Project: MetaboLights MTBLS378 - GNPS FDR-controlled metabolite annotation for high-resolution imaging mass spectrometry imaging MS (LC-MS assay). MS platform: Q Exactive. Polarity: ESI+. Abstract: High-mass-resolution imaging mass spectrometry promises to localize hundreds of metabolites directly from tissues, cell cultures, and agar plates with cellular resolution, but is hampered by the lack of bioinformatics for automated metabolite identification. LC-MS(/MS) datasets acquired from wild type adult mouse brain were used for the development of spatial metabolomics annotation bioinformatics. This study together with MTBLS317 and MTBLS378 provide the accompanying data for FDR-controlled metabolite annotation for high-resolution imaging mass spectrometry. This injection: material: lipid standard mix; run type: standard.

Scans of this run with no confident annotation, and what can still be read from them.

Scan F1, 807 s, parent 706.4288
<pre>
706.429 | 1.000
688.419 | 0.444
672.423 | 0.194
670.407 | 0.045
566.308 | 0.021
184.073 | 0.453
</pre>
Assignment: Tentative composition C35H65NO11P+.
Peak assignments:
  566.308 C26H49NO10P+
  670.407 C35H61NO9P+
  688.419 C35H63NO10P+
  706.429 C35H65NO11P+ (precursor)

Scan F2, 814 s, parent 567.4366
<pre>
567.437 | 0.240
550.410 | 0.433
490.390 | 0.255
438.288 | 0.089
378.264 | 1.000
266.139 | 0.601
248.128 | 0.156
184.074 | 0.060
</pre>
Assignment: Tentative composition C32H59N2O6+. This scan alone may not settle the call. Estimated probability 0.64.
Peak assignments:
  248.128 C14H18NO3+
  266.139 C14H20NO4+
  378.264 C22H36NO4+
  490.390 C30H52NO4+
  550.410 C32H56NO6+
  567.437 C32H59N2O6+ (precursor)

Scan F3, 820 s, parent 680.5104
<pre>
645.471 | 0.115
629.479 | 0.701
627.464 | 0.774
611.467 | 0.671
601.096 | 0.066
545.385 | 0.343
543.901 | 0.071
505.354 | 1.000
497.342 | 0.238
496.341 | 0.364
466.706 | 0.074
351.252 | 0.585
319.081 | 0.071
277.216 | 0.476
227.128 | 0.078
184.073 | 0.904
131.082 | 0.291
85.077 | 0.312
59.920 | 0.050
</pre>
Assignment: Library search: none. Formula: undetermined. Mass differences fit H2O + NH3 to 645.471. Fragments with one fitting formula: 131.082 C5H11N2O2+.

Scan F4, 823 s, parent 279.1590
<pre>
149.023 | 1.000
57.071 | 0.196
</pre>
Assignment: Tentative composition C16H23O4+. This scan alone may not settle the call. Estimated probability 0.56.
Peak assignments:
  57.071 C4H9+
  149.023 C8H5O3+
Chance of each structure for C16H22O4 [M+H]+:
  Dibutyl phthalate, CCCCOC(=O)c1ccccc1C(=O)OCCCC (0.22)
  Diisobutyl phthalate, CC(C)COC(=O)c1ccccc1C(=O)OCC(C)C (0.09)
  MEHP, CCCCC(CC)COC(=O)c1ccccc1C(=O)O (0.04)
  not listed (0.65)

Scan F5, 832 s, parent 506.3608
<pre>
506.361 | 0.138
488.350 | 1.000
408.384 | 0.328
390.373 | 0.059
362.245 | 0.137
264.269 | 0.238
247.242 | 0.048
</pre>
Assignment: C26H53NO6P+; most likely C26H52NO6P as [M+H]+. No structure assigned. Likely class: Sphingolipids. Estimated probability 0.83.
Peak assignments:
  247.242 C18H31+
  264.269 C18H34N+
  362.245 C18H37NO4P+
  408.384 C26H50NO2+
  488.350 C26H51NO5P+
  506.361 C26H53NO6P+ (precursor)

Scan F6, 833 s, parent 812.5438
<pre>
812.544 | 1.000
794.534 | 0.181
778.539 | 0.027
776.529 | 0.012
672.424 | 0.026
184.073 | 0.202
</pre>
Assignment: Tentative composition C44H79NO10P+. This scan alone may not settle the call. Estimated probability 0.70.
Peak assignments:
  672.424 C35H63NO9P+
  794.534 C44H77NO9P+
  812.544 C44H79NO10P+ (precursor)

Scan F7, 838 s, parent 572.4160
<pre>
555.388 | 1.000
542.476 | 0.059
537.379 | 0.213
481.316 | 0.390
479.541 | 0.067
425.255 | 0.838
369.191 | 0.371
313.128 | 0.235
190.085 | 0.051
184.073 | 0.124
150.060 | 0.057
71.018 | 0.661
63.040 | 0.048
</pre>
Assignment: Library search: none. Formula: undetermined. Mass differences fit NH3 to 555.388, H2O + NH3 to 537.379.

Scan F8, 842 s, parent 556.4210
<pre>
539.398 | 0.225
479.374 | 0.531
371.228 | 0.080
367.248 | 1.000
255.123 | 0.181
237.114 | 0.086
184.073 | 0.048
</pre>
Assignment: Tentative composition C31H58NO7+. This scan alone may not settle the call. Estimated probability 0.69.
Peak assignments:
  255.123 C13H19O5+
  367.248 C21H35O5+
  479.374 C29H51O5+

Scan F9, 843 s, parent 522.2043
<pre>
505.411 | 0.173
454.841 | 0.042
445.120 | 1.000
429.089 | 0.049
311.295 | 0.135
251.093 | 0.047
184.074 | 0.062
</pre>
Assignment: Likely siloxane background ion. This scan alone may not settle the call. Estimated probability 0.91.

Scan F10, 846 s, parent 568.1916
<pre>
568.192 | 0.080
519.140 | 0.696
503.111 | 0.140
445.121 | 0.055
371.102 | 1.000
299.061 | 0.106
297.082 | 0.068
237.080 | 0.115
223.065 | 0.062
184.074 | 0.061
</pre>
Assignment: Likely siloxane background ion. This scan alone may not settle the call. Estimated probability 0.89.

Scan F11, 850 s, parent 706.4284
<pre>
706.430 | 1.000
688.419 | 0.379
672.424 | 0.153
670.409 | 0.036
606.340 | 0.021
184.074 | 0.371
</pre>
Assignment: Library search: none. Tentative formulas, best first: C33H66NNaO11P+, score 0.18.

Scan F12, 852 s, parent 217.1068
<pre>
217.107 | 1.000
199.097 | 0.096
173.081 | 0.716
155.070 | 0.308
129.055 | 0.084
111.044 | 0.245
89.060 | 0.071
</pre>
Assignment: Tentatively Lactone G (AA-DEG), O=C1CCCCC(=O)OCCOCCO1 or a related isomer (C10H16O5, [M+H]+). Estimated probability 0.64.
Peak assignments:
  89.060 C4H9O2+
  111.044 C6H7O2+
  129.055 C6H9O3+
  155.070 C8H11O3+
  173.081 C8H13O4+
  199.097 C10H15O4+
  217.107 C10H17O5+ (precursor)
Chance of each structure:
  Lactone G (AA-DEG), O=C1CCCCC(=O)OCCOCCO1 as [M+H]+ (0.32)
  bis(2-hydroxyethyl) hexanedioate, O=C(CCCCC(=O)OCCO)OCCO as [M+H-H2O]+ (0.07)
  6-[2-(2-hydroxyethoxy)ethoxy]-6-oxohexanoic acid, O=C(O)CCCCC(=O)OCCOCCO as [M+H-H2O]+ (0.06)
  not listed (0.55)

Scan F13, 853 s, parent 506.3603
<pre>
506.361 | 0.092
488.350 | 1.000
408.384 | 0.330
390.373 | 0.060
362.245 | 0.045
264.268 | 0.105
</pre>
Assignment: C26H53NO6P+; most likely C26H52NO6P as [M+H]+. No structure assigned. Likely class: Sphingolipids. Estimated probability 0.84.
Peak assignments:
  264.268 C18H34N+
  362.245 C18H37NO4P+
  408.384 C26H50NO2+
  488.350 C26H51NO5P+
  506.361 C26H53NO6P+ (precursor)

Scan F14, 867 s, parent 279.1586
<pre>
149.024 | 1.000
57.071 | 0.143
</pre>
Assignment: Tentative composition C14H24NaO4+. This ion alone may not settle the call.

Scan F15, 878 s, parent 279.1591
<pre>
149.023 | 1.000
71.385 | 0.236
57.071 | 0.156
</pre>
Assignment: C16H23O4+; most likely C16H22O4 as [M+H]+. No structure assigned. Likely class: Benzene and substituted derivatives. This scan alone may not settle the call. Estimated probability 0.85.
Peak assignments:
  57.071 C4H9+
  149.023 C8H5O3+
Chance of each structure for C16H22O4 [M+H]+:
  Dibutyl phthalate, CCCCOC(=O)c1ccccc1C(=O)OCCCC (0.30)
  Diisobutyl phthalate, CC(C)COC(=O)c1ccccc1C(=O)OCC(C)C (0.08)
  Octyl hydrogen phthalate, CCCCCCCCOC(=O)c1ccccc1C(=O)O (0.07)
  not listed (0.55)

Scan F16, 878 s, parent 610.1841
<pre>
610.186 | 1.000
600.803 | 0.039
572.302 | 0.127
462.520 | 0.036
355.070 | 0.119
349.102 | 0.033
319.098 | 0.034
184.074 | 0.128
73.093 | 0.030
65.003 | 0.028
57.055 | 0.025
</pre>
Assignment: Likely siloxane background ion. This scan alone may not settle the call. Estimated probability 0.93.

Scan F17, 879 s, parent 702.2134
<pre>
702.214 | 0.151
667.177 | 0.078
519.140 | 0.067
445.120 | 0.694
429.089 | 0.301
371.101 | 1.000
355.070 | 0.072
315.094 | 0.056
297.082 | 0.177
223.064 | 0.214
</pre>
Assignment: Likely siloxane background ion. This scan alone may not settle the call. Estimated probability 0.91.

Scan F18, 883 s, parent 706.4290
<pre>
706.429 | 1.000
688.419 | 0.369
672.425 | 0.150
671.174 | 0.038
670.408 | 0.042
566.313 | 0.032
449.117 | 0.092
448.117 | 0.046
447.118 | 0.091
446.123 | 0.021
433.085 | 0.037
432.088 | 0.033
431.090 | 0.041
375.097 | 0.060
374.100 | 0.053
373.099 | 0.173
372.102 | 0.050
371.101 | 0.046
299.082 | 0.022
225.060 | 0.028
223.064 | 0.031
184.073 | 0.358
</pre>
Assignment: Tentative composition C35H65NO11P+.
Peak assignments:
  225.060 C7H13O8+
  374.100 C15H21NO8P+
  670.408 C35H61NO9P+
  688.419 C35H63NO10P+
  706.429 C35H65NO11P+ (precursor)

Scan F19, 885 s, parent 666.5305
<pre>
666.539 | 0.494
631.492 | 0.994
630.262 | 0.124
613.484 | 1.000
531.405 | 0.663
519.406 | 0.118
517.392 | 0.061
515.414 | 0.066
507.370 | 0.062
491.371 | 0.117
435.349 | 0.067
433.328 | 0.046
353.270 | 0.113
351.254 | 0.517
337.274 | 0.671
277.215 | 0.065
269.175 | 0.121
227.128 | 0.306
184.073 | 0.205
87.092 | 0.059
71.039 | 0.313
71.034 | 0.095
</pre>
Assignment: Tentative composition C39H72NO7+.
Peak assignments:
  227.128 C12H19O4+
  269.175 C15H25O4+
  277.215 C18H29O2+
  337.274 C21H37O3+
  351.254 C21H35O4+
  353.270 C21H37O4+
  435.349 C27H47O4+
  507.370 C30H51O6+
  519.406 C32H55O5+
  613.484 C39H65O5+
  631.492 C39H67O6+
  666.539 C39H72NO7+ (precursor)

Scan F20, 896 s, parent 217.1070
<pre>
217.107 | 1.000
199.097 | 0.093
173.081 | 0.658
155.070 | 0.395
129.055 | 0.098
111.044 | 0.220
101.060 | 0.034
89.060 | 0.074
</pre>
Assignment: [M+H]+ of C10H16O5; best candidate, uncertain: Lactone G (AA-DEG), O=C1CCCCC(=O)OCCOCCO1. Estimated probability 0.62.
Peak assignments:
  89.060 C4H9O2+
  101.060 C5H9O2+
  111.044 C6H7O2+
  129.055 C6H9O3+
  155.070 C8H11O3+
  173.081 C8H13O4+
  199.097 C10H15O4+
  217.107 C10H17O5+ (precursor)
Chance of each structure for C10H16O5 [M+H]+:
  Lactone G (AA-DEG), O=C1CCCCC(=O)OCCOCCO1 (0.62)
  not listed (0.38)

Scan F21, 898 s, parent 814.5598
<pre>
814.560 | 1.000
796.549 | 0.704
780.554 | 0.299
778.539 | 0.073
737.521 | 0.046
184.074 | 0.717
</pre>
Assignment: Tentative composition C44H81NO10P+. Likely class: Glycerophospholipids. Estimated probability 0.83.
Peak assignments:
  778.539 C44H77NO8P+
  796.549 C44H79NO9P+
  814.560 C44H81NO10P+ (precursor)

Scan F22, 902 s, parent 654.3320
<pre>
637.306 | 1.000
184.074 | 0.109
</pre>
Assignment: Tentative composition C33H54NO8P2+. This scan alone may not settle the call. Estimated probability 0.57.
Peak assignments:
  637.306 C33H51O8P2+
Chance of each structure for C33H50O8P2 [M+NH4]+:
  CC(C)(C)c1ccc(OP2(=O)OCC3(CO2)COP(=O)(Oc2ccc(C(C)(C)C)cc2C(C)(C)C)OC3)c(C(C)(C)C)c1 (0.24)
  CC(C)(C)c1cccc(C(C)(C)C)c1OP1(=O)OCC2(CO1)COP(=O)(Oc1c(C(C)(C)C)cccc1C(C)(C)C)OC2 (in silico) (0.03)
  not listed (0.73)
